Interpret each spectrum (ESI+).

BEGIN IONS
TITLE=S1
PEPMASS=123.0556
123.0551 47 C6H7N2O+ (precursor)
111.0309 4
105.0465 4
96.0452 23 C5H6NO+ loss of HCN
81.0521 5
80.0506 100 C5H6N+ loss of HNCO
78.0348 39 C5H4N+ loss of CH3NO
END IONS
Tentatively Nicotinamide, NC(=O)c1cccnc1 (C6H6N2O, [M+H]+). The call may need more than this one scan. Observed at 20 s.
Structure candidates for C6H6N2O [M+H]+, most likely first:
  Nicotinamide, NC(=O)c1cccnc1 0.56
  other 0.44

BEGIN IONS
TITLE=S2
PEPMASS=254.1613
254.1611 10 C11H20N5O2+ (precursor)
196.1158 8
195.1128 100 C10H15N2O2+ loss of CH5N3
194.1289 10 C10H16N3O+ loss of CH4N2O
167.1180 32 C9H15N2O+ loss of C2H5N3O
136.0616 4 C5H6N5+ loss of C6H14O2
125.0711 20 C6H9N2O+ loss of C5H11N3O
98.0608 10 C5H8NO+ loss of C6H12N4O
END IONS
Tentatively Verpacamide A, NC(N)=NCCCC1NC(=O)C2CCCN2C1=O or a related isomer (C11H19N5O2, [M+H]+). Class: Carboxylic acids and derivatives. Observed at 22 s.
Structure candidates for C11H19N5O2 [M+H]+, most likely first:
  Verpacamide A, NC(N)=NCCCC1NC(=O)C2CCCN2C1=O 0.59
  other 0.41

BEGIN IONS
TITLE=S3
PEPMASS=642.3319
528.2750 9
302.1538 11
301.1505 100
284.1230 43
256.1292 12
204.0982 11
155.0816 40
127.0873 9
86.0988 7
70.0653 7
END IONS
Fragments with one fitting formula: 155.0816 C7H11N2O2+, 127.0873 C6H11N2O+, 70.0653 C4H8N+. Observed at 186 s.

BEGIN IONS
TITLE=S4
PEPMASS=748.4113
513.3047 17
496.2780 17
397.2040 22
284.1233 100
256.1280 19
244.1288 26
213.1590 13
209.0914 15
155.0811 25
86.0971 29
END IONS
Fragments with one fitting formula: 86.0971 C5H12N+. Observed at 216 s.

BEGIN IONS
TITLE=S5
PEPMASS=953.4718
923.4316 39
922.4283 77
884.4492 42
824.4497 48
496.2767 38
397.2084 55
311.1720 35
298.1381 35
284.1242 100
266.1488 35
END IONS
Unknown. Observed at 229 s.

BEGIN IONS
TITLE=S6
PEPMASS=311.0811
311.0809 15 C12H15N4O4S+ (precursor)
245.1033 11 C12H13N4O2+ loss of H2O2S
218.0236 8 C6H8N3O4S+ loss of C6H7N
173.0584 11 C9H7N3O+•
156.0768 100 C6H10N3O2+ loss of C6H5NO2S
156.0114 37 C6H6NO2S+ loss of C6H9N3O2
155.0688 7
154.0614 11 C6H8N3O2+ loss of C6H7NO2S
108.0448 42 C6H6NO+
92.0501 16 C6H6N+
END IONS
[M+H]+ of C12H14N4O4S, probably Sulfadimethoxine, COc1cc(NS(=O)(=O)c2ccc(N)cc2)nc(OC)n1. Class: Benzene and substituted derivatives. Observed at 234 s.
Structure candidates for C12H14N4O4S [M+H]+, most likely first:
  Sulfadimethoxine, COc1cc(NS(=O)(=O)c2ccc(N)cc2)nc(OC)n1 0.79
  sulphamoprine, COc1cc(OC)nc(NS(=O)(=O)c2ccc(N)cc2)n1 0.09
  Sulfadoxine, COc1ncnc(NS(=O)(=O)c2ccc(N)cc2)c1OC 0.05
  other 0.07

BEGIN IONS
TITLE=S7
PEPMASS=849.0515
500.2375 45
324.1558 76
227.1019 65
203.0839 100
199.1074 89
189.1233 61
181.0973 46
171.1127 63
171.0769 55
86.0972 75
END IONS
Fragments with one fitting formula: 171.0769 C7H11N2O3+, 86.0972 C5H12N+. Observed at 244 s.

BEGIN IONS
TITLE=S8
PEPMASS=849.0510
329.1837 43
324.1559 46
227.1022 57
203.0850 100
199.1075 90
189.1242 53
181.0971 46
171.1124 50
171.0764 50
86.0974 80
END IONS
Fragments with one fitting formula: 171.0764 C7H11N2O3+. Observed at 247 s.

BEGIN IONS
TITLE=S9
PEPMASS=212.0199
194.0092 19 C9H8NS2+ loss of H2O
169.9894 7
168.9962 5
167.9936 100 C7H6NS2+ loss of C2H4O
165.9780 21 C7H4NS2+ loss of C2H6O
136.0214 11 C7H6NS+ loss of C2H4OS
135.0140 12 C7H5NS+•
124.0219 6 C6H6NS+ loss of C3H4OS
END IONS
[M+H]+ of C9H9NOS2, probably 2-(1,3-benzothiazol-2-ylsulfanyl)ethanol, OCCSc1nc2ccccc2s1. Class: Benzothiazoles. Observed at 258 s.
Structure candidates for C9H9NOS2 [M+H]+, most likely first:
  2-(1,3-benzothiazol-2-ylsulfanyl)ethanol, OCCSc1nc2ccccc2s1 0.73
  1-(1,3-benzothiazol-2-ylsulfanyl)ethanol, CC(O)Sc1nc2ccccc2s1 0.03
  2-(2,1-benzothiazol-3-ylsulfanyl)ethanol, OCCSc1snc2ccccc12 0.03
  other 0.21

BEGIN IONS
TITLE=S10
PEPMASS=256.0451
196.0050 7
195.0108 6
194.0093 100 C9H8NS2+ loss of C2H6O2
167.9940 13 C7H6NS2+ loss of C4H8O2
165.9781 65 C7H4NS2+ loss of C4H10O2
136.0214 14 C7H6NS+ loss of C4H8O2S
END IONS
[M+H]+ of C11H13NO2S2, probably 2-[2-(1,3-benzothiazol-2-ylsulfanyl)ethoxy]ethanol, OCCOCCSc1nc2ccccc2s1. Class: Benzothiazoles. Observed at 270 s.
Structure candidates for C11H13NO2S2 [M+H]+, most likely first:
  2-[2-(1,3-benzothiazol-2-ylsulfanyl)ethoxy]ethanol, OCCOCCSc1nc2ccccc2s1 0.79
  other 0.21

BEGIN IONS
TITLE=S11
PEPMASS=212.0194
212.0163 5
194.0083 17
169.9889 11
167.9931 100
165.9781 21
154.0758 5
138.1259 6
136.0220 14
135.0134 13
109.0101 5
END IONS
Tentative composition C9H10NOS2+. The call may need more than this one scan. Observed at 291 s.

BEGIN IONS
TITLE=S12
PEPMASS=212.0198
194.0103 12 C9H8NS2+ loss of H2O
167.9935 100 C7H6NS2+ loss of C2H4O
165.9782 18 C7H4NS2+ loss of C2H6O
136.0210 13
135.0130 9
124.0202 5
123.0812 4
END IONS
Ion C9H10NOS2+, likely [M+H]+ of C9H9NOS2; structure open. The call may need more than this one scan. Observed at 296 s.
Structure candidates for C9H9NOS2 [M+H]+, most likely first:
  2-(1,3-benzothiazol-2-ylsulfanyl)ethanol, OCCSc1nc2ccccc2s1 0.51
  other 0.49

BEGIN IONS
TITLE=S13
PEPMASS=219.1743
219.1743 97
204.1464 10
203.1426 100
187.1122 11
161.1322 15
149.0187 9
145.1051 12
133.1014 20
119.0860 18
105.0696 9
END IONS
The ion is C15H23O+. A better scan would help confirm this. Observed at 315 s.

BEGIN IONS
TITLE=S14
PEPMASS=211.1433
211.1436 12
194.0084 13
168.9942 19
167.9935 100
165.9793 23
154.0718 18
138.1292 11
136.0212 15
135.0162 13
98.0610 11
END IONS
Tentative composition C11H19N2O2+. A better scan would help confirm this. Some main peaks are unassigned, so the spectrum may be mixed. Observed at 322 s.

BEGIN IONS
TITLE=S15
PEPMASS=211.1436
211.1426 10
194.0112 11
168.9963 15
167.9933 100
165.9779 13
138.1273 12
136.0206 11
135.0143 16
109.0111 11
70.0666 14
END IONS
Tentative composition C11H19N2O2+. A better scan would help confirm this. Some main peaks are unassigned, so the spectrum may be mixed. Observed at 323 s.

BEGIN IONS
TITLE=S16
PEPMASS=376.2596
376.2592 100 C21H34N3O3+ (precursor)
303.1906 6
302.1859 31
293.1888 14 C19H23N3+•
292.2021 23 C16H26N3O2+ loss of C5H8O
275.1761 10 C16H23N2O2+ loss of C5H11NO
219.1131 3 C12H15N2O2+ loss of C9H19NO
218.1292 6 C12H16N3O+ loss of C9H18O2
209.1281 19
208.1447 5 C11H18N3O+ loss of C10H16O2
END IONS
The ion is C21H34N3O3+. Class: Benzene and substituted derivatives. Observed at 333 s.

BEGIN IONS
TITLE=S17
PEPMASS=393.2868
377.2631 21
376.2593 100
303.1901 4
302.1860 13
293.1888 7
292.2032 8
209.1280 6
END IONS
The ion is C21H37N4O3+. Observed at 335 s.

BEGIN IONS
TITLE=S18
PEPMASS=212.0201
194.0099 11 C9H8NS2+ loss of H2O
168.9957 6
167.9941 100 C7H6NS2+ loss of C2H4O
165.9775 21
136.0215 7 C7H6NS+ loss of C2H4OS
135.0132 24
124.0217 9 C6H6NS+ loss of C3H4OS
123.0827 7
98.0602 10 C5H8NO+ loss of C4H2S2
70.0664 5
END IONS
[M+H]+ of C9H9NOS2, probably 2-(1,3-benzothiazol-2-ylsulfanyl)ethanol, OCCSc1nc2ccccc2s1. Class: Benzothiazoles. Observed at 344 s.
Structure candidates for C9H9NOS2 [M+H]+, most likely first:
  2-(1,3-benzothiazol-2-ylsulfanyl)ethanol, OCCSc1nc2ccccc2s1 0.72
  1-(1,3-benzothiazol-2-ylsulfanyl)ethanol, CC(O)Sc1nc2ccccc2s1 0.03
  2-(2,1-benzothiazol-3-ylsulfanyl)ethanol, OCCSc1snc2ccccc12 0.03
  other 0.22

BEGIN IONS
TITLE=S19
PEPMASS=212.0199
194.0089 27 C9H8NS2+ loss of H2O
169.9902 10
167.9935 100 C7H6NS2+ loss of C2H4O
166.9826 6
165.9788 27 C7H4NS2+ loss of C2H6O
154.0738 7
138.1279 7
136.0221 11 C7H6NS+ loss of C2H4OS
135.0135 14 C7H5NS+•
124.0223 9 C6H6NS+ loss of C3H4OS
END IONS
[M+H]+ of C9H9NOS2, probably 2-(1,3-benzothiazol-2-ylsulfanyl)ethanol, OCCSc1nc2ccccc2s1. Class: Benzothiazoles. Observed at 360 s.
Structure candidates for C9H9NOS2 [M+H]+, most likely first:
  2-(1,3-benzothiazol-2-ylsulfanyl)ethanol, OCCSc1nc2ccccc2s1 0.72
  1-(1,3-benzothiazol-2-ylsulfanyl)ethanol, CC(O)Sc1nc2ccccc2s1 0.03
  2-(2,1-benzothiazol-3-ylsulfanyl)ethanol, OCCSc1snc2ccccc12 0.03
  other 0.22

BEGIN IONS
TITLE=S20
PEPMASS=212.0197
194.0082 25
169.9904 7
168.9964 8
167.9936 100 C7H6NS2+ loss of C2H4O
165.9768 16
136.0207 16
135.0141 17 C7H5NS+•
124.0218 11 C6H6NS+ loss of C3H4OS
114.0929 6
92.0497 5 C6H6N+ loss of C3H4OS2
END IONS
Ion C9H10NOS2+, likely [M+H]+ of C9H9NOS2; structure open. The call may need more than this one scan. Observed at 367 s.
Structure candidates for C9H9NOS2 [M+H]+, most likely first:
  2-(1,3-benzothiazol-2-ylsulfanyl)ethanol, OCCSc1nc2ccccc2s1 0.51
  other 0.49

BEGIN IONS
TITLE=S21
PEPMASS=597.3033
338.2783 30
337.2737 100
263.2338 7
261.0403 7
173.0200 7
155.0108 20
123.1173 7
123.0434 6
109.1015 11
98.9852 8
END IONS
The ion is C27H50O12P+. Observed at 373 s.

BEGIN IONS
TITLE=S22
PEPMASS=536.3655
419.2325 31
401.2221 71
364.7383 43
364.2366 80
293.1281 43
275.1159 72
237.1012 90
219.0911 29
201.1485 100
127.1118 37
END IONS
Fragments with one fitting formula: 127.1118 C8H15O+. Observed at 459 s.

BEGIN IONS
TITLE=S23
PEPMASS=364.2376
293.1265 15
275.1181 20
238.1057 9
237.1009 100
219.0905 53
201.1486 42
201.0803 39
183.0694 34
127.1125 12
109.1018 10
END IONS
Fragments with one fitting formula: 127.1125 C8H15O+, 109.1018 C8H13+. Observed at 460 s.

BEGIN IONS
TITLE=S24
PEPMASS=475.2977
473.3661 6
364.1737 16
363.1703 76
308.1145 26
307.1100 90 C16H20O4P+ loss of C12H24
252.0476 11
251.0471 100 C12H12O4P+
181.0856 5
123.0806 5 C8H11O+
123.0418 7
END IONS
Ion C28H44O4P+, likely [M+H]+ of C28H43O4P; structure open. Observed at 490 s.
Structure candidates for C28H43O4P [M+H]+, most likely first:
  bis(2,4-ditert-butylphenyl) hydrogen phosphate, CC(C)(C)c1ccc(OP(=O)(O)Oc2ccc(C(C)(C)C)cc2C(C)(C)C)c(C(C)(C)C)c1 0.30
  bis(2,6-ditert-butylphenyl) hydrogen phosphate, CC(C)(C)c1cccc(C(C)(C)C)c1OP(=O)(O)Oc1c(C(C)(C)C)cccc1C(C)(C)C 0.07
  CC(C)(C)CC(C)(C)c1ccc(OP(=O)(O)Oc2ccc(C(C)(C)CC(C)(C)C)cc2)cc1 0.04
  bis(3,5-ditert-butylphenyl) hydrogen phosphate, CC(C)(C)c1cc(OP(=O)(O)Oc2cc(C(C)(C)C)cc(C(C)(C)C)c2)cc(C(C)(C)C)c1 0.03
  other 0.56

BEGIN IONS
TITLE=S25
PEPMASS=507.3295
507.3287 100 C27H48NaO7+ (precursor)
505.3504 12
364.2178 20
363.2150 58 C19H32NaO5+ loss of C8H16O2
341.2348 21
327.2545 26 C19H35O4+ loss of C8H13NaO3
181.0845 30 C8H14NaO3+
179.0711 10 C10H11O3+
127.1118 17 C8H15O+
95.0873 18
END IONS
Tentative composition C27H48NaO7+. Observed at 515 s.

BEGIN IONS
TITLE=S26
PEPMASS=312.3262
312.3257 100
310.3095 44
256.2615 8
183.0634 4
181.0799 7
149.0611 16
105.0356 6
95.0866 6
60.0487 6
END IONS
Tentative composition C20H42NO+. A better scan would help confirm this. Observed at 538 s.

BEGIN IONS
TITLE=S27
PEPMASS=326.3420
326.3439 100 C21H44NO+ (precursor)
257.2652 9
256.2645 49 C16H34NO+ loss of C5H10
255.1239 4
183.0621 8
139.0746 5
121.0625 7
109.1003 4
107.0848 4
95.0861 5 C7H11+
END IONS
Ion C21H44NO+, likely [M+H]+ of C21H43NO; structure open. A better scan would help confirm this. Observed at 539 s.
Structure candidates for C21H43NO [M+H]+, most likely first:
  amylamine-C16:0, CCCCCCCCCCCCCCCC(=O)NCCCCC 0.15
  N-(3-methylbutyl)hexadecanamide, CCCCCCCCCCCCCCCC(=O)NCCC(C)C 0.09
  CCCCCCCCCCCCCCCC(=O)NCC(C)CC (in silico) 0.05
  other 0.71

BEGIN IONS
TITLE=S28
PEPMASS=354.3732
354.3734 100 C23H48NO+ (precursor)
285.2994 10
284.2954 45 C18H38NO+ loss of C5H10
158.1556 2
144.1381 2 C8H18NO+
123.0819 3
END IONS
Ion C23H48NO+, likely [M+H]+ of C23H47NO; structure open. A better scan would help confirm this. Observed at 569 s.

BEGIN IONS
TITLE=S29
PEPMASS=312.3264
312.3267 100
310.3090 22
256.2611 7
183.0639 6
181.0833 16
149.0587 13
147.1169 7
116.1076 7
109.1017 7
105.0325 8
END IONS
Tentative composition C20H42NO+. A better scan would help confirm this. Observed at 571 s.

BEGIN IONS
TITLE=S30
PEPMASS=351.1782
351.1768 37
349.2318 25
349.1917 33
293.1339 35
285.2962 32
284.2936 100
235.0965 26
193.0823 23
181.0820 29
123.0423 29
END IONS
Tentative composition C17H28NaO6+. A better scan would help confirm this. Observed at 576 s.

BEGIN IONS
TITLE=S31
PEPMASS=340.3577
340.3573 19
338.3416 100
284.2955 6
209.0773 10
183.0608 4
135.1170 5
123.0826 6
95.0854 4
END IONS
The ion is C22H46NO+. Observed at 577 s.

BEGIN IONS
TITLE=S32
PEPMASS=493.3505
493.3494 94 C27H50NaO6+ (precursor)
350.2375 10
349.2341 40
329.2585 6
328.2567 29
327.2531 100 C19H35O4+ loss of C8H15NaO2
128.1159 7
127.1120 47 C8H15O+
109.1013 11 C8H13+
END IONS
Tentative composition C27H50NaO6+. Observed at 581 s.

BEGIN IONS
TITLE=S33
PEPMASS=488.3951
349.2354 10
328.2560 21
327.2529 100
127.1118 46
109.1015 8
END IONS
Tentative composition C27H54NO6+. Observed at 581 s.

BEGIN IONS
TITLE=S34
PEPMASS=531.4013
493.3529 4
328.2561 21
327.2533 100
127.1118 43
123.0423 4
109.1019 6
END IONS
Fragments with one fitting formula: 127.1118 C8H15O+, 109.1019 C8H13+. Observed at 584 s.

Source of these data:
Organism or sample type: Homo sapiens
MS platform: maXis
Method: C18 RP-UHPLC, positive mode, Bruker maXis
Material: milk feed
Clinical group: preterm infant
Study: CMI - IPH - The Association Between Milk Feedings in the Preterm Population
